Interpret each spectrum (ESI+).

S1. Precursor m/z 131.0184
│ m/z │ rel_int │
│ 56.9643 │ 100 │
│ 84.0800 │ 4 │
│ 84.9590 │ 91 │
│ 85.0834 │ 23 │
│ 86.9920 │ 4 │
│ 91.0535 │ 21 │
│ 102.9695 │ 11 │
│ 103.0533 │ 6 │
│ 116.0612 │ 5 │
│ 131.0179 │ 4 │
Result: Unknown. Eluted at 52 s.

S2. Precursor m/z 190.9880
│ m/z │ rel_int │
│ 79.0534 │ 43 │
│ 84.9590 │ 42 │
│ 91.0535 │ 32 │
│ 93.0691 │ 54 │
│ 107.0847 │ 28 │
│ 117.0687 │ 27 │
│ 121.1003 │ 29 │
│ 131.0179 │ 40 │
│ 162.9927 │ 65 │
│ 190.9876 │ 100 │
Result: Precursor loses CO to 162.9927. Eluted at 52 s.

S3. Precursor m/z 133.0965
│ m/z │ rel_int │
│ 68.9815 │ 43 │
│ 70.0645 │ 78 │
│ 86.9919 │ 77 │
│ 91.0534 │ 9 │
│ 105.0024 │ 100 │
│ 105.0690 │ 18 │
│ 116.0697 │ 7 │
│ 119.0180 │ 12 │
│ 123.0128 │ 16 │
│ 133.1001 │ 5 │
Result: Composition C5H13N2O2+; not identified further. Much of the strong signal is not assigned to this ion. Eluted at 53 s.

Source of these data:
Species: Homo sapiens
Mass spectrometer: Orbitrap Fusion Lumos
Group: suite 3 material B
Method: C18 HSS T3, positive mode
Material: plasma (NIST RM 8231 suite)
Extract: cold ethanol protein precipitation
Title: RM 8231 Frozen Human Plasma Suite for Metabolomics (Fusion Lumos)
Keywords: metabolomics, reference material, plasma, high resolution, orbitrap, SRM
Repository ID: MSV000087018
